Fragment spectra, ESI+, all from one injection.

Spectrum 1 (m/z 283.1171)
{"ms2": {"81.0705": [12, "C6H9+"], "93.0704": [8, "C7H9+"], "95.0860": [15, "C7H11+"], "107.0859": [8, "C8H11+"], "109.1016": [10, "C8H13+"], "111.0443": [11, "C6H7O2+"], "119.0494": [100, "C8H7O+"], "121.1014": 11, "186.0074": 8, "195.0128": 12, "219.1744": 8, "237.1846": 9, "247.1692": 21, "265.1801": 23}}
Assignment: C14H19O6+; most likely C14H18O6 as [M+H]+. No structure assigned. It comes off at 533 s.

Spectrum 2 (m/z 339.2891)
{"ms2": {"81.0704": [77, "C6H9+"], "83.0861": [40, "C6H11+"], "93.0704": [35, "C7H9+"], "95.0860": [96, "C7H11+"], "97.1017": [30, "C7H13+"], "107.0859": [33, "C8H11+"], "109.1015": [63, "C8H13+"], "121.1014": 53, "123.1170": [36, "C9H15+"], "135.1169": [41, "C10H15+"], "137.1324": [20, "C10H17+"], "149.1325": [31, "C11H17+"], "303.2674": 25, "321.2784": 100}}
Assignment: Ion formula C21H39O3+; adduct and structure open. It comes off at 657 s.

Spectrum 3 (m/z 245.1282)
{"ms2": {"81.0705": [9, "C6H9+"], "93.0703": [4, "C7H9+"], "95.0861": [5, "C7H11+"], "107.0859": [5, "C8H11+"], "121.1014": 6, "157.1010": [6, "C12H13+ (C2H4N2O2 lost)"], "164.1515": 4, "181.1780": 8, "199.1483": 5, "203.1182": [29, "C12H15N2O+ (C2H2O lost)"], "227.1067": 5, "227.1460": 5, "227.1833": 33, "245.1296": [100, "precursor"]}}
Assignment: Tentative composition C14H17N2O2+. This spectrum alone may not be enough to confirm it. It comes off at 444 s.

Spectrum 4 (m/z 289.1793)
{"ms2": {"81.0704": [15, "C6H9+"], "95.0859": [22, "C7H11+"], "107.0858": [17, "C8H11+"], "109.1015": [19, "C8H13+"], "111.0807": [31, "C7H11O+"], "112.0841": 19, "145.1010": 16, "149.0961": [15, "C10H13O+"], "159.1167": [15, "C12H15+"], "190.1671": 100, "229.1584": [18, "C16H21O+ (C2H4O2 lost)"], "231.1377": [15, "C15H19O2+ (C3H6O lost)"], "271.1696": [36, "C18H23O2+ (H2O lost)"], "289.1798": [62, "precursor"]}}
Assignment: Ion formula C18H25O3+; adduct and structure open. It comes off at 452 s.
Chance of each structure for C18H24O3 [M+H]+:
  CC12CCC3C(CCC4=CC(=O)CC43C)C1CCC(=O)O2 (0.14)
  something else (0.86)

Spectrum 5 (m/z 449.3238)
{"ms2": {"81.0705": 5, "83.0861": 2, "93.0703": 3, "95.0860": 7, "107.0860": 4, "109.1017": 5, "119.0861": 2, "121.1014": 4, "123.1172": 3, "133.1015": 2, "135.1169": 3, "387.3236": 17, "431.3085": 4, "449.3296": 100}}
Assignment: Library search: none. No formula scored well. Fragments with one fitting formula: 135.1169 C10H15+, 123.1172 C9H15+, 119.0861 C9H11+, 109.1017 C8H13+, 107.0860 C8H11+, 95.0860 C7H11+, 93.0703 C7H9+, 83.0861 C6H11+. It comes off at 648 s.

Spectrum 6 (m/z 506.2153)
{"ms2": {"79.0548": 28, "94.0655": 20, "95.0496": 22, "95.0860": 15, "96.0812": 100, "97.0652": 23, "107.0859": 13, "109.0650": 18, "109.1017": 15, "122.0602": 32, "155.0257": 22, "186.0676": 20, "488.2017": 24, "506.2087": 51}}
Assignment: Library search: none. Candidate ion formulas, none certain: C22H37NO10P+ (score 0.37, explains 91%). Fragments with one fitting formula: 122.0602 C7H8NO+, 109.1017 C8H13+, 109.0650 C7H9O+, 107.0859 C8H11+, 97.0652 C6H9O+, 96.0812 C6H10N+, 95.0860 C7H11+, 95.0496 C6H7O+, 94.0655 C6H8N+, 79.0548 C6H7+. It comes off at 402 s.

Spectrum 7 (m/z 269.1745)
{"ms2": {"93.0704": [30, "C7H9+"], "95.0859": [26, "C7H11+"], "107.0859": [24, "C8H11+"], "109.1016": [24, "C8H13+"], "111.0444": [100, "C6H7O2+"], "121.1013": 34, "123.1169": [39, "C9H15+"], "135.1169": [67, "C10H15+"], "145.1012": 25, "181.1222": [40, "C11H17O2+ (C4H8O2 lost)"], "191.1066": [27, "C12H15O2+ (C3H10O2 lost)"], "209.1170": [55, "C12H17O3+ (C3H8O lost)"], "233.1534": [26, "C15H21O2+ (2 H2O lost)"], "251.1645": [29, "C15H23O3+ (H2O lost)"]}}
Assignment: C15H25O4+; most likely C15H24O4 as [M+H]+. No structure assigned. It comes off at 396 s.

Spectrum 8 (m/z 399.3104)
{"ms2": {"81.0704": [54, "C6H9+"], "83.0862": [30, "C6H11+"], "93.0703": [23, "C7H9+"], "95.0860": [70, "C7H11+"], "97.1016": [22, "C7H13+"], "107.0859": [28, "C8H11+"], "109.1015": [51, "C8H13+"], "111.0444": [40, "C6H7O2+"], "121.1014": 34, "135.1167": [26, "C10H15+"], "307.2629": [37, "C20H35O2+ (C3H8O3 lost)"], "317.2477": [50, "C21H33O2+ (C2H10O3 lost)"], "335.2578": [100, "C21H35O3+ (C2H8O2 lost)"], "353.2682": [50, "C21H37O4+ (C2H6O lost)"]}}
Assignment: C23H43O5+; most likely C23H42O5 as [M+H]+. No structure assigned. It comes off at 675 s.
Chance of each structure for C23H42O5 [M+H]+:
  CCCCCCCCCCCCCCCC1(OC)C=CC(CC(=O)OC)OO1 (0.43)
  something else (0.57)

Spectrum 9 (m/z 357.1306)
{"ms2": {"81.0705": [17, "C6H9+"], "85.0654": [15, "C5H9O+"], "93.0704": [12, "C7H9+"], "95.0860": [14, "C7H11+"], "107.0859": [13, "C8H11+"], "109.1016": [11, "C8H13+"], "121.1015": 13, "125.0577": [21, "C5H10NaO2+"], "189.0159": [82, "C8H6NaO4+"], "273.0732": [100, "C13H14NaO5+ (C5H8O lost)"], "275.2005": 15, "303.1956": 14, "339.1962": 11, "357.1304": [87, "precursor"]}}
Assignment: Tentative composition C18H22NaO6+. It comes off at 478 s.

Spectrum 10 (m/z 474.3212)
{"ms2": {"81.0704": [24, "C6H9+"], "83.0861": [17, "C6H11+"], "95.0860": [33, "C7H11+"], "107.0858": [16, "C8H11+"], "109.1015": [26, "C8H13+"], "121.1014": 17, "135.1169": [14, "C10H15+"], "195.1225": [15, "C8H19O5+"], "243.1741": [43, "C17H23O+"], "271.1695": [20, "C18H23O2+"], "299.1642": [36, "C19H23O3+"], "299.2365": [39, "C21H31O+"], "327.2318": [100, "C22H31O2+"], "355.2263": 39}}
Assignment: Tentative composition C28H44NO5+. It comes off at 665 s.

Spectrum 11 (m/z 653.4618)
{"ms2": {"81.0704": [11, "C6H9+"], "85.0766": 12, "93.0704": [13, "C7H9+"], "95.0861": [21, "C7H11+"], "109.1015": [16, "C8H13+"], "111.0807": [32, "C7H11O+"], "121.1012": 21, "135.1171": [19, "C10H15+"], "139.0751": [17, "C8H11O2+"], "147.1169": [11, "C11H15+"], "157.0859": [100, "C8H13O3+"], "277.1790": 21, "599.4289": 19, "617.4383": 16}}
Assignment: C37H65O9+; most likely C37H64O9 as [M+H]+. No structure assigned. It comes off at 699 s.
Chance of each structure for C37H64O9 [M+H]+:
  CCC1(O)OC(C2CC(C)C(C3(CC)CCC(C4(C)CCC5(CC(O)C(C)C(C(C)C(CO)C(C)C=O)O5)O4)O3)O2)C(C)CC1C (0.13)
  CCC1(O)OC(C2COC(C3(CC)CCC(C4(C)CCC5(CC(O)C(C)C(C(C)C(CO)C(C)C=O)O5)O4)O3)C2C)C(C)CC1C (0.05)
  something else (0.82)

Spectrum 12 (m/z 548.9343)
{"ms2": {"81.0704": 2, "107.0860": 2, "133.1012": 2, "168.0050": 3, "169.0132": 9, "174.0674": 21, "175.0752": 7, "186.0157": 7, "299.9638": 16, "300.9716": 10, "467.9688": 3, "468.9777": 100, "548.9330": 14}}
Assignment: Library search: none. No formula scored well. Losses from the precursor: SO3 to 468.9777. Fragments with one fitting formula: 169.0132 C7H5O5+. It comes off at 450 s.

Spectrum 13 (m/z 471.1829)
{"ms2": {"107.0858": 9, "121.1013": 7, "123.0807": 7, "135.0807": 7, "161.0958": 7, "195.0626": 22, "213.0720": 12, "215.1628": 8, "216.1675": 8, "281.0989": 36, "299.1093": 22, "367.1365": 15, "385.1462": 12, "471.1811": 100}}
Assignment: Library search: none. No formula scored well. Fragments with one fitting formula: 135.0807 C9H11O+, 107.0858 C8H11+. It comes off at 433 s.

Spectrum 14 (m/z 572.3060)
{"ms2": {"111.0443": [68, "C6H7O2+"], "125.0598": [41, "C7H9O2+"], "133.1012": 60, "143.0703": [45, "C7H11O3+"], "153.0546": [62, "C8H9O3+"], "155.0702": [61, "C8H11O3+"], "169.0861": [64, "C9H13O3+"], "171.1164": [47, "C13H15+"], "173.0811": [73, "C8H13O4+"], "185.1174": [100, "C10H17O3+"], "219.1013": [67, "C13H15O3+"], "287.1635": 63, "441.2272": [75, "C26H33O6+"], "459.2379": [93, "C26H35O7+"]}}
Assignment: C28H46NO11+; most likely C28H42O11 as [M+NH4]+. No structure assigned. It comes off at 398 s.

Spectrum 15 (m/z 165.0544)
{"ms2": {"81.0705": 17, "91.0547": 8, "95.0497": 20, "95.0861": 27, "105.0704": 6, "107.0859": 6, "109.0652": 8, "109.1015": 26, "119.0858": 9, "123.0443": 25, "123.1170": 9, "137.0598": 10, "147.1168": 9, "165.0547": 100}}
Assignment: Ion formula C9H9O3+; adduct and structure open. It comes off at 622 s.

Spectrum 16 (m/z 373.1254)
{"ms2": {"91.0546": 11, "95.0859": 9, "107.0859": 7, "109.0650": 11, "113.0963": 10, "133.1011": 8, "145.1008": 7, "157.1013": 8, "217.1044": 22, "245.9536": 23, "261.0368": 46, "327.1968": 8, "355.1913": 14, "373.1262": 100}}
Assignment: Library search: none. No formula scored well. Fragments with one fitting formula: 157.1013 C12H13+, 113.0963 C7H13O+, 109.0650 C7H9O+, 107.0859 C8H11+, 95.0859 C7H11+, 91.0546 C7H7+. It comes off at 460 s.

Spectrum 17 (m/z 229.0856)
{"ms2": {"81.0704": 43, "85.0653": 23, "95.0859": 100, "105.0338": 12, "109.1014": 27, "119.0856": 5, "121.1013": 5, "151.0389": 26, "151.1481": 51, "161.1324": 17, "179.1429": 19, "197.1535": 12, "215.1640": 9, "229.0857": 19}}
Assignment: C14H13O3+; most likely C14H12O3 as [M+H]+. No structure assigned. It comes off at 599 s.

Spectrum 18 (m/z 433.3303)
{"ms2": {"81.0704": [16, "C6H9+"], "83.0862": [12, "C6H11+"], "93.0704": [10, "C7H9+"], "95.0859": [25, "C7H11+"], "107.0858": [10, "C8H11+"], "109.1016": [19, "C8H13+"], "119.0859": [9, "C9H11+"], "121.1015": 13, "123.1170": [11, "C9H15+"], "133.1011": 10, "135.1168": [10, "C10H15+"], "397.3097": [19, "C27H41O2+ (2 H2O lost)"], "415.3186": 28, "433.3332": [100, "precursor"]}}
Assignment: Ion formula C27H45O4+; adduct and structure open. Class: Steroids and steroid derivatives. It comes off at 661 s.

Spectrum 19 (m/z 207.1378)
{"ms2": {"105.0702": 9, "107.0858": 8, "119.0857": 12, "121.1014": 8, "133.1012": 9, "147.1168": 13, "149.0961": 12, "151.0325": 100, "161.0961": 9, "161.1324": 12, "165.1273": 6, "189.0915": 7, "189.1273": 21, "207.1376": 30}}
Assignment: Ion formula C13H19O2+; adduct and structure open. It comes off at 404 s.

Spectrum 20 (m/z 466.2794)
{"ms2": {"81.0704": [7, "C6H9+"], "84.0450": [11, "C4H6NO+"], "85.0654": [10, "C5H9O+"], "95.0861": [8, "C7H11+"], "102.0554": [14, "C4H8NO2+"], "107.0858": [8, "C8H11+"], "119.0859": [6, "C9H11+"], "123.0806": 7, "124.0759": [7, "C7H10NO+"], "142.0866": [9, "C7H12NO2+"], "234.1488": [10, "C14H20NO2+"], "393.0874": 9, "448.2695": [100, "C25H38NO6+ (H2O lost)"], "466.2815": [75, "precursor"]}}
Assignment: Ion formula C25H40NO7+; adduct and structure open. This scan alone may not settle the call. It comes off at 477 s.

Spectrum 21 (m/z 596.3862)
{"ms2": {"81.0705": [4, "C6H9+"], "85.1018": [21, "C6H13+"], "87.0447": 6, "89.0603": 10, "95.0860": [4, "C7H11+"], "107.0860": 4, "109.1013": 3, "131.0703": 4, "133.0860": 7, "165.0912": 4, "283.1751": 3, "327.0778": [97, "C18H16O4P+"], "453.2190": [52, "C27H34O4P+"], "579.3594": [100, "C36H52O4P+ (NH3 lost)"]}}
Assignment: C36H55NO4P+; most likely C36H51O4P as [M+NH4]+. No structure assigned. It comes off at 712 s.

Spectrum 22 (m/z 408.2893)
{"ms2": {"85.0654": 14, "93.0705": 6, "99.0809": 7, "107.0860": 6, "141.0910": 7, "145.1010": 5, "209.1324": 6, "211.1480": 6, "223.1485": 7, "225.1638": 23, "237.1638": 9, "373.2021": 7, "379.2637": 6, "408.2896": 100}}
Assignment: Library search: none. Candidate ion formulas, none certain: C27H38NO2+ (score 0.83, explains 87%). If right, neutral C27H37NO2, [M+H]+. If C27H38NO2+: fragment formulas: 379.2637 C26H35O2+, 237.1638 C18H21+, 225.1638 C17H21+, 223.1485 C17H19+, 211.1480 C16H19+, 209.1324 C16H17+, 141.0910 C8H13O2+, 107.0860 C8H11+, 99.0809 C6H11O+, 93.0705 C7H9+, 85.0654 C5H9O+. It comes off at 512 s.

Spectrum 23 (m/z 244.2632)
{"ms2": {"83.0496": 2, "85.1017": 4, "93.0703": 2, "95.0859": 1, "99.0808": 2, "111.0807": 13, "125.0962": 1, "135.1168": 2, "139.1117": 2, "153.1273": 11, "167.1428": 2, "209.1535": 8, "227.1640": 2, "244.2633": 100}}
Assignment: Tentative composition C15H34NO+. It comes off at 557 s.

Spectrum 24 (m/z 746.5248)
{"ms2": {"81.0704": 2, "87.0445": 2, "89.0603": [13, "C4H9O2+"], "95.0860": 3, "109.1014": 2, "133.0859": 10, "184.0735": 5, "227.2006": [100, "C14H27O2+"]}}
Assignment: Tentatively CCCCCCCCCCCC(=O)OCCOCCOCCOCCOCCOCCOCCOCCOCCOCCOCCOCCO or a related isomer (C36H72O14, [M+NH4]+). It comes off at 631 s.
Chance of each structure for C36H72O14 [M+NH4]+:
  CCCCCCCCCCCC(=O)OCCOCCOCCOCCOCCOCCOCCOCCOCCOCCOCCOCCO (0.69)
  something else (0.31)

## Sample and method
Source given for the study: environmental samples
Acquired on: Q Exactive
Sample: storage ph: 7; time: 20 h; dose: 1 ng; material: seawater extracted on PPL resin; setting: coastal seawater pier; treatment: xenobiotic mix spike
Project: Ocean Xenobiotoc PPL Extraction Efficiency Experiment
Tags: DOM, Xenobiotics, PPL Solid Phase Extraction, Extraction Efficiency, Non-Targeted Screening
